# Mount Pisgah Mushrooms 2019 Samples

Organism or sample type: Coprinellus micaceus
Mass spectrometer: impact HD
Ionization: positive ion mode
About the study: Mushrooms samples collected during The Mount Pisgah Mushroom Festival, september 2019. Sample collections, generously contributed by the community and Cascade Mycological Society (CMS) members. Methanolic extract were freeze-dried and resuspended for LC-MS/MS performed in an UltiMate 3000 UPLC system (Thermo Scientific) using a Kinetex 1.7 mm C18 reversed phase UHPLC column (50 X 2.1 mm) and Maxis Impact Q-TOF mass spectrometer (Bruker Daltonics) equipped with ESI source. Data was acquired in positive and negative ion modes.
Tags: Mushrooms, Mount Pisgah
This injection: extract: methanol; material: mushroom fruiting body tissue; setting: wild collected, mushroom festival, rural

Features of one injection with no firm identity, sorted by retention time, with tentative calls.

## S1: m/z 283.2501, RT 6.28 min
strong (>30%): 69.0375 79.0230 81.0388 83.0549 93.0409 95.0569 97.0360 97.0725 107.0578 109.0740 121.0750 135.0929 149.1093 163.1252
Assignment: No confident match or formula.

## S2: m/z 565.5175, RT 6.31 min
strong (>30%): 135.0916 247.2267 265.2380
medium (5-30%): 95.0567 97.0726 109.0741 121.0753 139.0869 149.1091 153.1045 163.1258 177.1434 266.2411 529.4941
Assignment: Losses from the precursor: 2 H2O to 529.4941. Small ions: 139.0869 C7H11N2O+, 135.0916 C8H11N2+, 121.0753 C7H9N2+.

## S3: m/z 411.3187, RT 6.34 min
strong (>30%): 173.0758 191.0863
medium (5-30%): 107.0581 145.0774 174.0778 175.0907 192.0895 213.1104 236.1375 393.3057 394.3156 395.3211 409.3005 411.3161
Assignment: Losses from the precursor: H2O to 393.3057.

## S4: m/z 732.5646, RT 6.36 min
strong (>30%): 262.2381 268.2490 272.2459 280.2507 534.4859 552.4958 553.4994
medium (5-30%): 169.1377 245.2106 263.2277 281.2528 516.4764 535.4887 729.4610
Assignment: Ion formula probably C40H78NO10+. This scan alone may not settle the call.

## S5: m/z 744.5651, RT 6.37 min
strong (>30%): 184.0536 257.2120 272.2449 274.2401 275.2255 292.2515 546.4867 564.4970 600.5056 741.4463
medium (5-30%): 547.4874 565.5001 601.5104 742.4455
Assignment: Ion formula probably C41H78NO10+.

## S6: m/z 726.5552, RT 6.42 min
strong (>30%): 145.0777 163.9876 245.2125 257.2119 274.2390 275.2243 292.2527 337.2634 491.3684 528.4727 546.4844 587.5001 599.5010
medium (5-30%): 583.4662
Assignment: Tentatively the lipid HexCer 35:3;O3 (C41H75NO9, [M+H]+). This scan alone may not settle the call.
Peak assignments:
- 245.2125 = C17H27N+•
- 257.2119 = C15H29O3+
- 274.2390 = C15H32NO3+
- 275.2243 = C18H29NO+•
- 587.5001 = C38H67O4+ (C3H9NO5 lost)
- 599.5010 = C39H67O4+ (C2H9NO5 lost)

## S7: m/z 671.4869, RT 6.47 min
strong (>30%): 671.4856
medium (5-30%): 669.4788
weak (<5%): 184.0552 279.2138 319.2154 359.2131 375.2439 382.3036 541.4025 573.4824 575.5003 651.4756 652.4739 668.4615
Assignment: No confident match or formula.

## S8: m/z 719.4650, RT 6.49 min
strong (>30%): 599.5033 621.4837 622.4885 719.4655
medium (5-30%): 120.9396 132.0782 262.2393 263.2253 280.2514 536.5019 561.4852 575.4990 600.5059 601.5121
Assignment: Ion formula probably C39H69NaO8P+.
Peak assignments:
- 599.5033 = C37H68NaO4+ (C2HO4P lost)
- 621.4837 = C39H66NaO4+ (H3PO4 lost)
- 719.4655 = C39H69NaO8P+ (precursor)

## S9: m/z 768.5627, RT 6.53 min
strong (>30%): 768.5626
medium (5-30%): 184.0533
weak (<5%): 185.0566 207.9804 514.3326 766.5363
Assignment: Ion formula probably C43H78NO10+. This scan alone may not settle the call.

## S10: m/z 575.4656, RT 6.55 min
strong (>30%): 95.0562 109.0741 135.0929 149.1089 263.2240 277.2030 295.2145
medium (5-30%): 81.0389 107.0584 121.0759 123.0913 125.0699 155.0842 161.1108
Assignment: Small ions: 123.0913 C7H11N2+, 121.0759 C7H9N2+.

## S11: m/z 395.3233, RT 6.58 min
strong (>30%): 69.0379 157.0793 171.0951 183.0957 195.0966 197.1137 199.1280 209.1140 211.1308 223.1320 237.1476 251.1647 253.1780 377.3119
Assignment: Losses from the precursor: H2O to 377.3119.

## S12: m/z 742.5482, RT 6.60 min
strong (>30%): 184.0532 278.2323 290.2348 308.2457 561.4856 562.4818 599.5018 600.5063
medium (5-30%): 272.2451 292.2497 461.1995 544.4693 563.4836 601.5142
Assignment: Losses from the precursor: C6H12O6 to 562.4818.

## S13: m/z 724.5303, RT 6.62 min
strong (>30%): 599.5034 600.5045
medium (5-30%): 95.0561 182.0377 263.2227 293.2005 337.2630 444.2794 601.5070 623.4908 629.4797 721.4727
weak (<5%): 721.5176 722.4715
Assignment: Ion formula probably C41H75NO7P+.
Peak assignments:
- 263.2227 = C14H31O4+
- 599.5034 = C39H67O4+ (C2H8NO3P lost)

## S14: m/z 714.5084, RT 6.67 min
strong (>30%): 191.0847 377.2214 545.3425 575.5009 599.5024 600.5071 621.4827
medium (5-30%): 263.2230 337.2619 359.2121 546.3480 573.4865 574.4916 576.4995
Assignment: Ion formula probably C39H73NO8P+. Likely class: Glycerophospholipids.
Peak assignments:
- 191.0847 = C15H11+
- 263.2230 = C14H31O4+
- 337.2619 = C20H35NO3+•
- 377.2214 = C21H31NO5+•
- 573.4865 = C37H65O4+ (C2H8NO4P lost)
- 575.5009 = C37H67O4+ (C2H6NO4P lost)
- 576.4995 = C36H66NO4+ (C3H7O4P lost)
- 621.4827 = C34H70O7P+ (C5H3NO lost)

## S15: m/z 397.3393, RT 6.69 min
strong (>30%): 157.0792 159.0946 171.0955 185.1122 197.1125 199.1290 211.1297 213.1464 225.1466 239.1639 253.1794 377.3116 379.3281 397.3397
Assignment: Losses from the precursor: H2O to 379.3281.

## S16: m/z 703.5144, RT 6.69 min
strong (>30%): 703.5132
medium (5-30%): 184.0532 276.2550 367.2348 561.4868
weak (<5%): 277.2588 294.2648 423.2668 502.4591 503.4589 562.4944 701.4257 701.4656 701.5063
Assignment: Losses from the precursor: C2H8NO4P to 562.4944.

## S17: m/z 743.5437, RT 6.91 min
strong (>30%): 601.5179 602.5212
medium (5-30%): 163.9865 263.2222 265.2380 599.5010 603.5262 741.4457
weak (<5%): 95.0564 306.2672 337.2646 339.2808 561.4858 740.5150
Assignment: Ion formula probably C41H77NO8P+. What was isolated is the M+1 isotope of that ion.

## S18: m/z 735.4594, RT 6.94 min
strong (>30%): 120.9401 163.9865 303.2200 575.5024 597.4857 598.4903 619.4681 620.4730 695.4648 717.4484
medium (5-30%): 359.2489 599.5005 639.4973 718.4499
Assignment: Ion formula probably C39H69NaO9P+. This scan alone may not settle the call.
Peak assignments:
- 597.4857 = C37H66NaO4+ (C2H3O5P lost)
- 599.5005 = C37H68NaO4+ (C2HO5P lost)
- 639.4973 = C39H68NaO5+ (HO4P lost)
- 717.4484 = C39H67NaO8P+ (H2O lost)

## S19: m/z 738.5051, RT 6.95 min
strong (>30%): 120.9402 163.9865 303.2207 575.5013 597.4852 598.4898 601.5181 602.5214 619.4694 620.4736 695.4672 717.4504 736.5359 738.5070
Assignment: Probably PE 36:5, C41H72NO8P, as [M+H]+. This scan alone may not settle the call.
Peak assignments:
- 303.2207 = C19H29NO2+•
- 575.5013 = C37H67O4+ (C4H6NO4P lost)
- 601.5181 = C39H69O4+ (C2H4NO4P lost)
- 619.4694 = C34H68O7P+ (C7H5NO lost)
- 695.4672 = C39H68O8P+ (C2H5N lost)
- 738.5070 = C41H73NO8P+ (precursor)

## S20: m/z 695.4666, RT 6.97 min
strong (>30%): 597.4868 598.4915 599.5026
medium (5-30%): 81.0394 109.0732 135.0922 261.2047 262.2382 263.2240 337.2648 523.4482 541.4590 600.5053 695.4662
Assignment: Ion formula probably C39H68O8P+.
Peak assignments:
- 261.2047 = C14H29O4+
- 541.4590 = C36H61O3+ (C3H7O5P lost)
- 597.4868 = C39H65O4+ (H3PO4 lost)
- 599.5026 = C39H67O4+ (HO4P lost)
- 695.4662 = C39H68O8P+ (precursor)

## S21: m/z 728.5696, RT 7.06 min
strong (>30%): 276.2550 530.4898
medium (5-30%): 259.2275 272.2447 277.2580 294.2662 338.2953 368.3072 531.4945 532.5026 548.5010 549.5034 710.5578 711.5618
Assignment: Ion formula probably C41H78NO9+. This scan alone may not settle the call.

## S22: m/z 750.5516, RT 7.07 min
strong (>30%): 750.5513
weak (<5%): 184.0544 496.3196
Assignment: Ion formula probably C41H77NNaO9+. This scan alone may not settle the call.

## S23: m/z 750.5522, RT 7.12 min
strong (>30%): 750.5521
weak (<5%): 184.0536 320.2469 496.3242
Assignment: Ion formula probably C41H77NNaO9+. Likely class: Sphingolipids. This scan alone may not settle the call.

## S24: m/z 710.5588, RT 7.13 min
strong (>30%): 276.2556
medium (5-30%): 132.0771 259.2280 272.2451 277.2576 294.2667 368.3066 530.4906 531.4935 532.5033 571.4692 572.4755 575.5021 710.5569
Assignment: Ion formula probably C41H76NO8+. This scan alone may not settle the call.

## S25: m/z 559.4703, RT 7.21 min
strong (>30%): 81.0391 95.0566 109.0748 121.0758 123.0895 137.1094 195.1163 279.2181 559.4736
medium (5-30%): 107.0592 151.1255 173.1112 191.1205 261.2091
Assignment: Small ions: 121.0758 C7H9N2+.

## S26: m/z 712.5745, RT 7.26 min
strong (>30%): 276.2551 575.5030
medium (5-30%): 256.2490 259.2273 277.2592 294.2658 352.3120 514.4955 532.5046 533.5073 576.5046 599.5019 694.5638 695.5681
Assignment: Ion formula probably C41H78NO8+.

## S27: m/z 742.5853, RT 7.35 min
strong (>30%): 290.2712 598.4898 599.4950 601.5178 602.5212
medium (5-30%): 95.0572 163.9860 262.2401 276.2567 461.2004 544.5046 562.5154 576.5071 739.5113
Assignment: Ion formula probably C42H80NO9+. This scan alone may not settle the call.

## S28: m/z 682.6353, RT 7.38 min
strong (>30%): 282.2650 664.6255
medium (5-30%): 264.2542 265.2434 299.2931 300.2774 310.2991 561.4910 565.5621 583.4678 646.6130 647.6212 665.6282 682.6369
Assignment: Ion formula probably C42H84NO5+. This scan alone may not settle the call. Some main peaks are unassigned, so the spectrum may be mixed.

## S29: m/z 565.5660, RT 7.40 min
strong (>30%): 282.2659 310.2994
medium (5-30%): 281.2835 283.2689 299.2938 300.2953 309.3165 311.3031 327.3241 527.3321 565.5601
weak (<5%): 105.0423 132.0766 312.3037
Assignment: Candidate ion formulas, none certain: C36H73N2O2+, score 0.26.
